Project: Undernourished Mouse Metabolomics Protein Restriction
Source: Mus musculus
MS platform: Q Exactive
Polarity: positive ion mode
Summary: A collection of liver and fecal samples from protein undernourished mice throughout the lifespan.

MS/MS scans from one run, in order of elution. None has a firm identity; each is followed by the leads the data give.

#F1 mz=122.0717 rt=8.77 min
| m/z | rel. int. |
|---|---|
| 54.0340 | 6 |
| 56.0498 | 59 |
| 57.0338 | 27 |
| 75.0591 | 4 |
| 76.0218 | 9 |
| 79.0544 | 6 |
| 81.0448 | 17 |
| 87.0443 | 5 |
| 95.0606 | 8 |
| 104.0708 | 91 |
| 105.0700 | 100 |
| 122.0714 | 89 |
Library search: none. No formula scored well. Fragments with one fitting formula: 105.0700 C8H9+, 95.0606 C5H7N2+, 81.0448 C4H5N2+, 79.0544 C6H7+, 57.0338 C3H5O+, 54.0340 C3H4N+.

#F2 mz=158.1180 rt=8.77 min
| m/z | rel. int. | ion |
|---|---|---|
| 56.0498 | 46 | C3H6N+ |
| 59.0606 | 3 |  |
| 69.0700 | 21 | C5H9+ (loss of C3H7NO2) |
| 70.0653 | 11 | C4H8N+ (loss of C4H8O2) |
| 86.0965 | 43 | C5H12N+ (loss of C3H4O2) |
| 87.0554 | 7 |  |
| 100.0757 | 2 |  |
| 102.0551 | 23 | C4H8NO2+ (loss of C4H8) |
| 102.0915 | 2 |  |
| 112.1122 | 100 | C7H14N+ (loss of CH2O2) |
| 130.1229 | 8 | C7H16NO+ (loss of CO) |
| 158.1178 | 16 | C8H16NO2+ precursor |
Ion C8H16NO2+, likely [M+H]+ of C8H15NO2; structure open. Class: Carboxylic acids and derivatives. Confidence 0.88.
Candidates for C8H15NO2 [M+H]+, with the chance of each: 2-(ethenylamino)-4-methylpentanoic acid, C=CNC(CC(C)C)C(=O)O 13% | 2-methyl-4-(2-methylpropyl)-1,3-oxazolidin-5-one, CC(C)CC1NC(C)OC1=O 4% | other 83%

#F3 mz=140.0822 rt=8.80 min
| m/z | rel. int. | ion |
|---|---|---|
| 57.0451 | 6 | C2H5N2+ (loss of C4H5NO) |
| 58.0290 | 26 | C2H4NO+ (loss of C4H6N2) |
| 58.0654 | 15 | C3H8N+ (loss of C3H2N2O) |
| 70.0653 | 4 |  |
| 71.0605 | 10 | C3H7N2+ (loss of C3H3NO) |
| 81.0448 | 6 | C4H5N2+ (loss of C2H5NO) |
| 82.0653 | 4 |  |
| 83.0603 | 4 | C4H7N2+ (loss of C2H3NO) |
| 95.0604 | 6 | C5H7N2+ (loss of CH3NO) |
| 97.0763 | 6 | C5H9N2+ (loss of HNCO) |
| 98.0714 | 100 | C4H8N3+ (loss of C2H2O) |
| 99.0554 | 19 | C4H7N2O+ (loss of C2H3N) |
| 99.0916 | 4 |  |
| 108.0681 | 4 |  |
| 116.9719 | 9 |  |
| 122.0714 | 37 | C6H8N3+ (loss of H2O) |
| 123.0916 | 4 |  |
| 140.0820 | 29 | C6H10N3O+ precursor |
Ion C6H10N3O+, likely [M+H]+ of C6H9N3O; structure open. Confidence 0.85.

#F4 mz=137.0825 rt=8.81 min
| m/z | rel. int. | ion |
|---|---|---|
| 55.0294 | 48 | C2H3N2+ (loss of C4H6N2) |
| 67.0545 | 25 |  |
| 69.0701 | 19 |  |
| 95.0608 | 24 | C5H7N2+ (loss of CH2N2) |
| 95.0854 | 39 |  |
| 96.0558 | 68 | C4H6N3+ (loss of C2H3N) |
| 110.0349 | 28 |  |
| 110.0713 | 32 | C5H8N3+ (loss of HCN) |
| 137.0824 | 100 | C6H9N4+ precursor |
Best ion formula, uncertain: C6H9N4+. Confidence 0.80.
Candidates, with the chance of each: 4-amino-N,N-dimethyl-1H-imidazole-5-carboxamide, CN(C)C(=O)c1[nH]cnc1N as [M+H-H2O]+ 15% | 5,6,7,8-tetrahydropteridine, c1ncc2c(n1)NCCN2 as [M+H]+ 4% | other 81%

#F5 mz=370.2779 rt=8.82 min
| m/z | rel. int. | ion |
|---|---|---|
| 55.0546 | 13 | C4H7+ |
| 56.0499 | 5 | C3H6N+ |
| 58.9952 | 9 | C2H3S+ |
| 67.0545 | 16 | C5H7+ |
| 69.0700 | 14 | C5H9+ |
| 76.0216 | 7 | C2H6NS+ |
| 79.0543 | 5 | C6H7+ |
| 81.0700 | 22 | C6H9+ |
| 83.0854 | 7 | C6H11+ |
| 86.9903 | 6 | C3H3OS+ |
| 87.0263 | 10 | C4H7S+ |
| 93.0701 | 7 | C7H9+ |
| 95.0857 | 19 | C7H11+ |
| 109.1013 | 8 | C8H13+ |
| 121.1013 | 5 | C9H13+ |
| 266.2840 | 8 | C18H36N+ |
| 324.2717 | 5 | C20H38NS+ (loss of CH2O2) |
| 370.2776 | 100 | C21H40NO2S+ precursor |
Best ion formula, uncertain: C21H40NO2S+. Confidence 0.66.
Candidates for C21H39NO2S [M+H]+, with the chance of each: CCCCCCCCC=CCCCCCCCC1NC(C(=O)O)CS1 (in silico) 16% | other 84%

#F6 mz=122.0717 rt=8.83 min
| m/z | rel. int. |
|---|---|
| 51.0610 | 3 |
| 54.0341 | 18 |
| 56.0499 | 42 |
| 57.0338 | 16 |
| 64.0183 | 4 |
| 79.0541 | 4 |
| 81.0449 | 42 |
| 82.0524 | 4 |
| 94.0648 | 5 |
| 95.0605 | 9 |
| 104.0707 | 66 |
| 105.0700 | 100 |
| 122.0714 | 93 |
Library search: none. No formula scored well. Fragments with one fitting formula: 105.0700 C8H9+, 95.0605 C5H7N2+, 81.0449 C4H5N2+, 57.0338 C3H5O+, 54.0341 C3H4N+.

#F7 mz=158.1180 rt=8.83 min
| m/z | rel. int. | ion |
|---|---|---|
| 56.0498 | 44 | C3H6N+ |
| 59.0607 | 2 |  |
| 69.0700 | 21 | C5H9+ (loss of C3H7NO2) |
| 70.0653 | 10 | C4H8N+ (loss of C4H8O2) |
| 83.0855 | 2 |  |
| 86.0965 | 44 | C5H12N+ (loss of C3H4O2) |
| 87.0554 | 7 |  |
| 100.0758 | 3 |  |
| 102.0551 | 23 | C4H8NO2+ (loss of C4H8) |
| 112.1122 | 100 | C7H14N+ (loss of CH2O2) |
| 130.1227 | 8 | C7H16NO+ (loss of CO) |
| 158.1178 | 16 | C8H16NO2+ precursor |
Ion C8H16NO2+, likely [M+H]+ of C8H15NO2; structure open. Class: Carboxylic acids and derivatives. Confidence 0.88.
Candidates for C8H15NO2 [M+H]+, with the chance of each: 2-(ethenylamino)-4-methylpentanoic acid, C=CNC(CC(C)C)C(=O)O 13% | 2-methyl-4-(2-methylpropyl)-1,3-oxazolidin-5-one, CC(C)CC1NC(C)OC1=O 4% | other 83%

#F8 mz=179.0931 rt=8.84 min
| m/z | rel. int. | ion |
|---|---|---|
| 56.0134 | 5 | C2H2NO+ |
| 68.0497 | 15 | C4H6N+ |
| 69.0449 | 5 | C3H5N2+ |
| 83.0604 | 3 |  |
| 95.0605 | 38 | C5H7N2+ (loss of C3H4N2O) |
| 96.0560 | 5 | C4H6N3+ (loss of C4H5NO) |
| 97.0399 | 6 | C4H5N2O+ (loss of C4H6N2) |
| 97.0762 | 3 |  |
| 110.0714 | 7 | C5H8N3+ (loss of C3H3NO) |
| 120.0560 | 8 | C6H6N3+ (loss of C2H5NO) |
| 124.0872 | 3 |  |
| 136.0873 | 4 | C7H10N3+ (loss of HNCO) |
| 137.0824 | 100 | C6H9N4+ (loss of C2H2O) |
| 138.0665 | 3 |  |
| 138.1025 | 5 |  |
| 161.0819 | 3 |  |
| 162.1028 | 3 |  |
| 179.0931 | 20 | C8H11N4O+ precursor |
Ion C8H11N4O+, likely [M+H]+ of C8H10N4O; structure open. Confidence 0.89.

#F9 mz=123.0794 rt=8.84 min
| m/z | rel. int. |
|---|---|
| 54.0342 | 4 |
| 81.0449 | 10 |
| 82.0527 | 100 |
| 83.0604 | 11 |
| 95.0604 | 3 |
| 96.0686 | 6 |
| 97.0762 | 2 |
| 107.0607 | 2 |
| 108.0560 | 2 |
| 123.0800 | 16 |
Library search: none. No formula scored well. Fragments with one fitting formula: 83.0604 C4H7N2+, 81.0449 C4H5N2+.

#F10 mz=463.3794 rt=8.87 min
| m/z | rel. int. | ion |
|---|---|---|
| 55.0546 | 9 | C4H7+ |
| 57.0702 | 9 | C4H9+ |
| 69.0700 | 32 | C5H9+ |
| 81.0698 | 5 | C6H9+ |
| 83.0855 | 12 | C6H11+ |
| 95.0858 | 7 | C7H11+ |
| 97.1013 | 5 | C7H13+ |
| 109.1014 | 8 | C8H13+ |
| 137.0962 | 4 | C9H13O+ |
| 149.0962 | 8 | C10H13O+ |
| 163.1120 | 9 | C11H15O+ |
| 165.0911 | 100 | C10H13O2+ |
| 177.0913 | 7 | C11H13O2+ |
| 191.1066 | 8 | C12H15O2+ |
| 203.1068 | 8 | C13H15O2+ |
| 205.1227 | 15 | C13H17O2+ |
| 345.2779 | 4 | C23H37O2+ |
| 427.3577 | 43 | C29H47O2+ (loss of 2 H2O) |
[M+H]+ of C29H50O4; a weak lead is Cc1c(C)c2c(c(C)c1O)CCC(C)(CCCC(C)CCCC(C)(O)CCCC(C)(C)O)O2 or something close to it. Class: Prenol lipids. Confidence 0.51.
Candidates for C29H50O4 [M+H]+, with the chance of each: Cc1c(C)c2c(c(C)c1O)CCC(C)(CCCC(C)CCCC(C)(O)CCCC(C)(C)O)O2 15% | Cc1c(C)c2c(c(C)c1O)CCC(C)(CCCC(C)CC(O)CC(C)CCCC(C)(C)O)O2 5% | other 80%

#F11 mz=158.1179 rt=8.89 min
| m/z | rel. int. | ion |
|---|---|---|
| 56.0498 | 43 | C3H6N+ |
| 69.0700 | 21 | C5H9+ (loss of C3H7NO2) |
| 70.0652 | 9 | C4H8N+ (loss of C4H8O2) |
| 86.0965 | 41 | C5H12N+ (loss of C3H4O2) |
| 87.0555 | 6 |  |
| 102.0551 | 22 | C4H8NO2+ (loss of C4H8) |
| 112.1122 | 100 | C7H14N+ (loss of CH2O2) |
| 130.1229 | 8 | C7H16NO+ (loss of CO) |
| 158.1178 | 14 | C8H16NO2+ precursor |
Ion C8H16NO2+, likely [M+H]+ of C8H15NO2; structure open. Class: Carboxylic acids and derivatives. Confidence 0.88.
Candidates for C8H15NO2 [M+H]+, with the chance of each: 2-(ethenylamino)-4-methylpentanoic acid, C=CNC(CC(C)C)C(=O)O 13% | 2-methyl-4-(2-methylpropyl)-1,3-oxazolidin-5-one, CC(C)CC1NC(C)OC1=O 4% | other 83%

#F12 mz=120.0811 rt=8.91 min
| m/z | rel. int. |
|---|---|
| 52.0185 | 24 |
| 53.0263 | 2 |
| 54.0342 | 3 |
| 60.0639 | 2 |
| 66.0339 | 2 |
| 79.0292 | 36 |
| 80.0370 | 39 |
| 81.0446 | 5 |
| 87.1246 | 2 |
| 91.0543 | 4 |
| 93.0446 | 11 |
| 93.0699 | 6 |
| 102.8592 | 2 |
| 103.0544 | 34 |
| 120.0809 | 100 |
The ion is C8H10N+.

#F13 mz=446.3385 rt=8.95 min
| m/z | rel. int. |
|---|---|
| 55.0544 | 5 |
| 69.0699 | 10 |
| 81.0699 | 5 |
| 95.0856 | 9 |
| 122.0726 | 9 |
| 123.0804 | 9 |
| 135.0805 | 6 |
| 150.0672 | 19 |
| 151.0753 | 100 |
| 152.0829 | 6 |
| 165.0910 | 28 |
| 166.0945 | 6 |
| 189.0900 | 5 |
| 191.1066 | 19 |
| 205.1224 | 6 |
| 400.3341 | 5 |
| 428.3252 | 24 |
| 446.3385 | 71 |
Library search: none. Tentative formulas, best first: C26H44N3O3+ 0.78. Top candidate: [M+H]+ of C26H43N3O3. Assuming C26H44N3O3+: assigned ions: 428.3252 C26H42N3O2+, 205.1224 C13H17O2+, 191.1066 C12H15O2+, 189.0900 C12H13O2+, 165.0910 C10H13O2+, 151.0753 C9H11O2+, 135.0805 C9H11O+, 123.0804 C8H11O+, 95.0856 C7H11+, 81.0699 C6H9+, 69.0699 C5H9+, 55.0544 C4H7+.

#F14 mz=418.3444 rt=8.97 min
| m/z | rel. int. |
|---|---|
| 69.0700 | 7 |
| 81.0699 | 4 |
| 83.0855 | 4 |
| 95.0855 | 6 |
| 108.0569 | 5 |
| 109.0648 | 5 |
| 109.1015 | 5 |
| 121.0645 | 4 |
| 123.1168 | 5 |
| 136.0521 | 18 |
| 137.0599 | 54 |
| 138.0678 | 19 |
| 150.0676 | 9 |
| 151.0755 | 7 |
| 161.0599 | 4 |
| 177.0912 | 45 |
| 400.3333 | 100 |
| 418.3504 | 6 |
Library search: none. Tentative formulas, best first: C23H49NO3P+ 0.19; C25H44N3O2+ 0.13. Losses from the precursor: H2O to 400.3333. Fragments with one fitting formula: 151.0755 C9H11O2+, 137.0599 C8H9O2+, 95.0855 C7H11+, 69.0700 C5H9+.

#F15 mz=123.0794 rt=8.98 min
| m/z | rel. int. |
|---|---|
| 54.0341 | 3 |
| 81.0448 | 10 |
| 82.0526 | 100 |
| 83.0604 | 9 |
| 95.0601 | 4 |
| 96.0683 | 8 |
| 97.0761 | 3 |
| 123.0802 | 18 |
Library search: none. No formula scored well. Fragments with one fitting formula: 83.0604 C4H7N2+, 81.0448 C4H5N2+.

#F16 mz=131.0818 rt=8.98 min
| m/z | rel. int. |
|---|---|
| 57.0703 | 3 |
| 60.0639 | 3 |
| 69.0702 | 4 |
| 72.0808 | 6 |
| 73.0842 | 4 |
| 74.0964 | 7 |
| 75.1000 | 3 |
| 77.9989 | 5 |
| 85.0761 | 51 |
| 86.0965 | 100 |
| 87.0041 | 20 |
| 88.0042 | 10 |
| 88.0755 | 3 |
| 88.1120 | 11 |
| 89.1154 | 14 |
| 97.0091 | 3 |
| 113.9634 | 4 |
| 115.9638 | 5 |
Best ion formula, uncertain: C5H11N2O2+. Much of the strong signal is not assigned to this ion.

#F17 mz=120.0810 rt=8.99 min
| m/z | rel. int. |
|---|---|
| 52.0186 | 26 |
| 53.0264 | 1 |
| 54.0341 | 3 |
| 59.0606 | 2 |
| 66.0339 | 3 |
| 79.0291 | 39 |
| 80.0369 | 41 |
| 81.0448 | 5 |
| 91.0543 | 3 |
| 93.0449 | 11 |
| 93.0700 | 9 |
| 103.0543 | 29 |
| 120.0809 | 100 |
The ion is C8H10N+.

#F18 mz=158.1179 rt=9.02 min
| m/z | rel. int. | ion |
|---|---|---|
| 55.0545 | 2 |  |
| 56.0498 | 45 | C3H6N+ |
| 69.0700 | 23 | C5H9+ (loss of C3H7NO2) |
| 70.0652 | 9 | C4H8N+ (loss of C4H8O2) |
| 83.0855 | 2 |  |
| 86.0964 | 42 | C5H12N+ (loss of C3H4O2) |
| 87.0553 | 8 |  |
| 100.0757 | 3 |  |
| 102.0550 | 26 | C4H8NO2+ (loss of C4H8) |
| 112.1122 | 100 | C7H14N+ (loss of CH2O2) |
| 130.1228 | 8 | C7H16NO+ (loss of CO) |
| 158.1176 | 15 | C8H16NO2+ precursor |
Ion C8H16NO2+, likely [M+H]+ of C8H15NO2; structure open. Class: Carboxylic acids and derivatives. Confidence 0.88.
Candidates for C8H15NO2 [M+H]+, with the chance of each: 2-(ethenylamino)-4-methylpentanoic acid, C=CNC(CC(C)C)C(=O)O 13% | 2-methyl-4-(2-methylpropyl)-1,3-oxazolidin-5-one, CC(C)CC1NC(C)OC1=O 4% | other 83%

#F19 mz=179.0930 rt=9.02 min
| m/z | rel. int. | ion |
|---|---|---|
| 56.0134 | 4 | C2H2NO+ |
| 68.0497 | 16 | C4H6N+ |
| 69.0448 | 4 |  |
| 95.0605 | 24 | C5H7N2+ (loss of C3H4N2O) |
| 96.0558 | 4 |  |
| 97.0396 | 6 | C4H5N2O+ (loss of C4H6N2) |
| 97.0761 | 3 |  |
| 110.0712 | 7 | C5H8N3+ (loss of C3H3NO) |
| 111.0916 | 4 |  |
| 120.0558 | 4 | C6H6N3+ (loss of C2H5NO) |
| 124.0869 | 3 |  |
| 136.0871 | 9 | C7H10N3+ (loss of HNCO) |
| 137.0823 | 100 | C6H9N4+ (loss of C2H2O) |
| 137.1065 | 3 |  |
| 138.0664 | 3 |  |
| 138.1028 | 10 |  |
| 162.1025 | 6 |  |
| 179.0929 | 32 | C8H11N4O+ precursor |
Ion C8H11N4O+, likely [M+H]+ of C8H10N4O; structure open. Confidence 0.82.

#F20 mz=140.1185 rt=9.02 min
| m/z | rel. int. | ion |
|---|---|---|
| 56.0497 | 5 | C3H6N+ (loss of C4H8N2) |
| 57.0449 | 5 | C2H5N2+ (loss of C5H9N) |
| 58.0290 | 20 |  |
| 58.0654 | 20 | C3H8N+ (loss of C4H6N2) |
| 70.0652 | 6 | C4H8N+ (loss of C3H6N2) |
| 71.0604 | 8 | C3H7N2+ (loss of C4H7N) |
| 81.0448 | 7 | C4H5N2+ (loss of C3H9N) |
| 82.0651 | 5 | C5H8N+ (loss of C2H6N2) |
| 83.0605 | 10 | C4H7N2+ (loss of C3H7N) |
| 95.0603 | 4 | C5H7N2+ (loss of C2H7N) |
| 97.0762 | 5 | C5H9N2+ (loss of C2H5N) |
| 98.0714 | 100 | C4H8N3+ (loss of C3H6) |
| 99.0553 | 19 |  |
| 108.0686 | 4 |  |
| 116.9719 | 5 |  |
| 122.0714 | 41 |  |
| 123.0920 | 8 | C7H11N2+ (loss of NH3) |
| 140.1179 | 15 | C7H14N3+ precursor |
Ion C7H14N3+, likely [M+H]+ of C7H13N3; structure open. Confidence 0.88.

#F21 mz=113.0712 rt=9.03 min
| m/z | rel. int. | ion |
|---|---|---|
| 54.0342 | 13 | C3H4N+ (loss of C2H5NO) |
| 56.0498 | 7 | C3H6N+ (loss of C2H3NO) |
| 58.0654 | 5 | C3H8N+ (loss of C2HNO) |
| 68.0496 | 3 |  |
| 69.0448 | 4 |  |
| 70.0652 | 40 | C4H8N+ (loss of HNCO) |
| 71.0604 | 8 | C3H7N2+ (loss of C2H2O) |
| 72.0446 | 6 | C3H6NO+ (loss of C2H3N) |
| 72.0808 | 7 |  |
| 83.0604 | 100 | C4H7N2+ (loss of CH2O) |
| 85.0759 | 6 | C4H9N2+ (loss of CO) |
| 95.0605 | 7 | C5H7N2+ (loss of H2O) |
| 96.0808 | 44 |  |
| 113.0710 | 26 | C5H9N2O+ precursor |
Ion C5H9N2O+, likely [M+H]+ of C5H8N2O; structure open. Confidence 0.76.

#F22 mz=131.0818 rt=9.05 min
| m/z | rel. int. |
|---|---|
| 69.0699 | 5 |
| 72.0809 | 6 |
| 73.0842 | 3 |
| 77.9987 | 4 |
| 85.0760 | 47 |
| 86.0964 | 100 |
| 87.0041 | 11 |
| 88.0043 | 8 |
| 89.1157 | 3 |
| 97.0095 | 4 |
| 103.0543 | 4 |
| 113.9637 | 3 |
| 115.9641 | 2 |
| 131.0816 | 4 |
Best ion formula, uncertain: C5H11N2O2+. Much of the strong signal is not assigned to this ion.

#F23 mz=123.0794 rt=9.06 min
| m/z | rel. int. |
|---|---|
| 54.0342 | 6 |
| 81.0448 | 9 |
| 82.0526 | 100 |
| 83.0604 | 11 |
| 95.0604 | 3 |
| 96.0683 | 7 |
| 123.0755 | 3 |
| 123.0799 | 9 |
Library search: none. No formula scored well. Fragments with one fitting formula: 83.0604 C4H7N2+, 81.0448 C4H5N2+, 54.0342 C3H4N+.

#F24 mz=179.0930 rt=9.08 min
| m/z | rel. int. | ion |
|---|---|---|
| 56.0134 | 5 | C2H2NO+ |
| 68.0496 | 8 | C4H6N+ |
| 69.0449 | 3 |  |
| 95.0604 | 25 | C5H7N2+ (loss of C3H4N2O) |
| 96.0556 | 3 |  |
| 97.0396 | 9 | C4H5N2O+ (loss of C4H6N2) |
| 97.0762 | 3 |  |
| 110.0715 | 5 | C5H8N3+ (loss of C3H3NO) |
| 111.0919 | 2 |  |
| 120.0556 | 5 | C6H6N3+ (loss of C2H5NO) |
| 124.0871 | 4 |  |
| 136.0871 | 5 | C7H10N3+ (loss of HNCO) |
| 137.0823 | 100 | C6H9N4+ (loss of C2H2O) |
| 138.0662 | 3 |  |
| 138.1026 | 4 |  |
| 161.0824 | 3 |  |
| 162.1030 | 2 |  |
| 179.0928 | 23 | C8H11N4O+ precursor |
Ion C8H11N4O+, likely [M+H]+ of C8H10N4O; structure open. Confidence 0.89.

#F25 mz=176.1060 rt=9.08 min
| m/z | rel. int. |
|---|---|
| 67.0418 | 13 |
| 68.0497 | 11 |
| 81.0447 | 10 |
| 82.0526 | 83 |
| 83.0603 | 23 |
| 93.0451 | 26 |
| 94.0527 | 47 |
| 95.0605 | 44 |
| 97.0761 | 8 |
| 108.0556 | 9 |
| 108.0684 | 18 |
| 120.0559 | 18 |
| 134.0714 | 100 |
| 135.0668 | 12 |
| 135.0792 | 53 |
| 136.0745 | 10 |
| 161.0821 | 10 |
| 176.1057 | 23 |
Best ion formula, uncertain: C11H14NO+. A better scan would help confirm this.
